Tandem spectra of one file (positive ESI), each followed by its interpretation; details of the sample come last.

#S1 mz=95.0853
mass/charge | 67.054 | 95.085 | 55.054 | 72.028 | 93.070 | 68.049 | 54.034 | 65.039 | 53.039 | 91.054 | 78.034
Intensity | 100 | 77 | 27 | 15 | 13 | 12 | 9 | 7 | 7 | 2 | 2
ann | C5H7+ loss of C2H4 | C7H11+ precursor | C4H7+ loss of C3H4 | - | - | - | - | C5H5+ loss of C2H6 | C4H5+ loss of C3H6 | - | -
Annotation?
Tentative composition C7H11+. Confidence 0.90. RT 6.0 min.

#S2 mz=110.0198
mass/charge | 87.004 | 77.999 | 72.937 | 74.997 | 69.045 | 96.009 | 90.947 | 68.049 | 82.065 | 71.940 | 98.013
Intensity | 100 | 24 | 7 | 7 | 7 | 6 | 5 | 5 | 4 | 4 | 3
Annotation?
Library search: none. No confident formula. RT 6.0 min.

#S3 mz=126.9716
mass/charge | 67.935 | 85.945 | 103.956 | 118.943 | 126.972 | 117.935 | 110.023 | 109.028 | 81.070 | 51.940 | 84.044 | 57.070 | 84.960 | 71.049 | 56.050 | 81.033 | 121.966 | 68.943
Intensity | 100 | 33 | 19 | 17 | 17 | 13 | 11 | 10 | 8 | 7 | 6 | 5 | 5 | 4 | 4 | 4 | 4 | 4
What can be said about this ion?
Reads as chromium adduct ion (CrC2H5NO2+). Confidence 0.88. RT 6.1 min.

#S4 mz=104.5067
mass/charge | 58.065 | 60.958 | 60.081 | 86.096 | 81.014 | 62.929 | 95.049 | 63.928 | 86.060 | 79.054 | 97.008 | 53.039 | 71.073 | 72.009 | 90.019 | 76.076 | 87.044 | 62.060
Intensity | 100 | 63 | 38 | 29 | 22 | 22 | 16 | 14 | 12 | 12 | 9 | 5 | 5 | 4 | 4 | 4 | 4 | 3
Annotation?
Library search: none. No confident formula. RT 6.2 min.

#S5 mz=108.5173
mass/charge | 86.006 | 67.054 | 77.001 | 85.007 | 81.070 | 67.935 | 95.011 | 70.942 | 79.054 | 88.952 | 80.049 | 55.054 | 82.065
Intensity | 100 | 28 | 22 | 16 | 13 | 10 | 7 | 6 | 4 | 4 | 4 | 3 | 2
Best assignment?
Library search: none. No confident formula. RT 6.2 min.

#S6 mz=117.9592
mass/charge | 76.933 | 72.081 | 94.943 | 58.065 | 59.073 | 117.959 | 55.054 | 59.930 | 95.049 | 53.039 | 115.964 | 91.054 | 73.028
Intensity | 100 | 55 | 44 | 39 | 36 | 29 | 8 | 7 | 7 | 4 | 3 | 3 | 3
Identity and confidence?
Likely inorganic or metal-containing ion. Confidence 0.80. RT 6.2 min.

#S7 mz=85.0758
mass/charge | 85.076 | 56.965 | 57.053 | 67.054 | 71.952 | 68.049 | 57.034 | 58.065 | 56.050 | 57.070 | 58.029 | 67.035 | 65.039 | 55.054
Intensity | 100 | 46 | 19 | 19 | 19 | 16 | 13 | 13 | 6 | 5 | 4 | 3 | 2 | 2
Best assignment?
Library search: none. No confident formula. Mass differences fit NH3 to 68.049, HCN to 58.065. Small ions: 68.049 C4H6N+, 58.065 C3H8N+, 57.070 C4H9+, 56.050 C3H6N+. RT 6.2 min.

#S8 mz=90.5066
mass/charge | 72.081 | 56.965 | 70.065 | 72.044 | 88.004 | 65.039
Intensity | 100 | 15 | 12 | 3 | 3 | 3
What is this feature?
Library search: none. No confident formula. RT 6.3 min.

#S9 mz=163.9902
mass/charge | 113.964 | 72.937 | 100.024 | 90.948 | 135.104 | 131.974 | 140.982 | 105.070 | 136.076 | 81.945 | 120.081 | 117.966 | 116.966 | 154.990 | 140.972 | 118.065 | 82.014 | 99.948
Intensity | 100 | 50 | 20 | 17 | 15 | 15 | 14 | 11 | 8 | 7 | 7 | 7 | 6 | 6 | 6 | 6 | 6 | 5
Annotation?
Reads as iron adduct ion (FeC5H6N3+). Confidence 0.89. RT 6.3 min.

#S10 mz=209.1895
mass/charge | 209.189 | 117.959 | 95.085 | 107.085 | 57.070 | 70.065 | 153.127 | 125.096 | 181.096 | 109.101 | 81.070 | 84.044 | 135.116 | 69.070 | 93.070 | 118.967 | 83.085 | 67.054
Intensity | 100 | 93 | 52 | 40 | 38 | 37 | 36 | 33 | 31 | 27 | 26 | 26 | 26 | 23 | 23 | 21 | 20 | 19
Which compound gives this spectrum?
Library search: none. No confident formula. Mass differences fit C4H8 to 153.127. Small ions: 153.127 C10H17O+, 135.116 C10H15+, 125.096 C8H13O+, 109.101 C8H13+, 107.085 C8H11+, 95.085 C7H11+, 93.070 C7H9+, 83.085 C6H11+, 81.070 C6H9+, 69.070 C5H9+, 67.054 C5H7+, 57.070 C4H9+. RT 6.4 min.

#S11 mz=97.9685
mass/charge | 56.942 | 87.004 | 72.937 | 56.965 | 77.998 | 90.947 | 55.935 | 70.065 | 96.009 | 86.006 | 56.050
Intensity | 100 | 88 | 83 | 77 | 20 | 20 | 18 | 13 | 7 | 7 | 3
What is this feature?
Likely inorganic or metal-containing ion. Confidence 0.80. RT 6.5 min.

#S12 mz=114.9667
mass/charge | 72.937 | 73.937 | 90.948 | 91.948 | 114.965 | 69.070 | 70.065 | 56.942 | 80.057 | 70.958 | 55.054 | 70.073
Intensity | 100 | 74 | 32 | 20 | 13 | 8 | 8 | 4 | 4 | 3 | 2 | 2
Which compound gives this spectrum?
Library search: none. No confident formula. RT 6.5 min.

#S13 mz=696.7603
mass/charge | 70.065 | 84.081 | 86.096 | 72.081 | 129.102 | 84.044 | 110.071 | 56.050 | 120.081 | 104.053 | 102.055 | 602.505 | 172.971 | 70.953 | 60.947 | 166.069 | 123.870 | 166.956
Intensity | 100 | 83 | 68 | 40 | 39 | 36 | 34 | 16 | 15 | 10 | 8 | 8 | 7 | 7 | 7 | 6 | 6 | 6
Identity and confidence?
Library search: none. No confident formula. Small ions: 129.102 C6H13N2O+, 120.081 C8H10N+, 110.071 C5H8N3+, 102.055 C4H8NO2+, 86.096 C5H12N+, 84.081 C5H10N+, 84.044 C4H6NO+, 72.081 C4H10N+, 70.065 C4H8N+, 56.050 C3H6N+. Often a marker: 120.081 (phenylalanine immonium), 110.071 (histidine immonium), 86.096 (leucine or isoleucine immonium); isomers are possible. RT 6.6 min.

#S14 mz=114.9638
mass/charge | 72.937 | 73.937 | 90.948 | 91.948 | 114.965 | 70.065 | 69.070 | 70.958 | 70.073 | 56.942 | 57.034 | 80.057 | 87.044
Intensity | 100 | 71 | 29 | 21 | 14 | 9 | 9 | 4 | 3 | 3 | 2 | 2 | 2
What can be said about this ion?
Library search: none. No confident formula. RT 6.6 min.

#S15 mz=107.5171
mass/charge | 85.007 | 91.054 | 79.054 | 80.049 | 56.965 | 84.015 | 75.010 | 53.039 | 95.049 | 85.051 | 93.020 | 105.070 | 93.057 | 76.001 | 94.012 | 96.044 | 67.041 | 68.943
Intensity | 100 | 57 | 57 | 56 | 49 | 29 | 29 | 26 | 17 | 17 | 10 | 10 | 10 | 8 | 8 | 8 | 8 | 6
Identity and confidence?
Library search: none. No confident formula. RT 6.6 min.

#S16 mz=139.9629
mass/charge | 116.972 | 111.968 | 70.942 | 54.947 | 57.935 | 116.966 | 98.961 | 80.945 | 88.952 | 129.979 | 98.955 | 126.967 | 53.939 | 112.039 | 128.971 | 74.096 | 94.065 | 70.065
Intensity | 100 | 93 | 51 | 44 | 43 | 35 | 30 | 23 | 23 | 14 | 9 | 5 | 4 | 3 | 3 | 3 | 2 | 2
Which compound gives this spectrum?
Likely inorganic or metal-containing ion. Confidence 0.80. RT 6.6 min.

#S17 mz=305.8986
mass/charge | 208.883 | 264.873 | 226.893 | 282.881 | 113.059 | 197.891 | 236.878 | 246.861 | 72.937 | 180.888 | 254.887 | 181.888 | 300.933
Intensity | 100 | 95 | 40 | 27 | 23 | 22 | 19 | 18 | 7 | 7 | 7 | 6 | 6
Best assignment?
Likely inorganic or metal-containing ion. Confidence 0.80. RT 6.7 min.

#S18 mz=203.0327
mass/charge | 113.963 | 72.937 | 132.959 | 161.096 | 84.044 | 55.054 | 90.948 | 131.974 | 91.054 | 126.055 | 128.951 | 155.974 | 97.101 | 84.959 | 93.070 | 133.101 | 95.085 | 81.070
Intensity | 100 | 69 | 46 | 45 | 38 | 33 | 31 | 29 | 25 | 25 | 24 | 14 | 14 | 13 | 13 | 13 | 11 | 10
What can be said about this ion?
Reads as iron adduct ion (FeC3H14N3O2Na+). Confidence 0.81. RT 6.8 min.

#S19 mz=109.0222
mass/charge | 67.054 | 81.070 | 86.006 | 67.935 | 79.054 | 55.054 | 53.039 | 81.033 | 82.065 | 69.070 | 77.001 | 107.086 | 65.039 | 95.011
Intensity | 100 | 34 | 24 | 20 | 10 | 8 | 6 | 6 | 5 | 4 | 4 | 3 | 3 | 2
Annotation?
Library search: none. No confident formula. RT 6.9 min.

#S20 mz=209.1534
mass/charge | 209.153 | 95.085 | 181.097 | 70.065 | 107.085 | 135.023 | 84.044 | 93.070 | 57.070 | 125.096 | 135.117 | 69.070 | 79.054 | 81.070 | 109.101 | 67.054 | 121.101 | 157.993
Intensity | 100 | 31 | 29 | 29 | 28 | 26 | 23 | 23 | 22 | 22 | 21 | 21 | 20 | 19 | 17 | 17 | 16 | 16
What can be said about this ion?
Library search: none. No confident formula. Small ions: 135.117 C10H15+, 125.096 C8H13O+, 121.101 C9H13+, 109.101 C8H13+, 107.085 C8H11+, 95.085 C7H11+, 93.070 C7H9+, 81.070 C6H9+, 79.054 C6H7+, 69.070 C5H9+, 67.054 C5H7+, 57.070 C4H9+. RT 7.1 min.

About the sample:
Instrument: Q Exactive
This injection: method: reverse phase C8, positive ESI, Q Exactive Plus, ddMS2; run type: blank
Dataset: Mice GIMap Large-Intestine Positive
Repository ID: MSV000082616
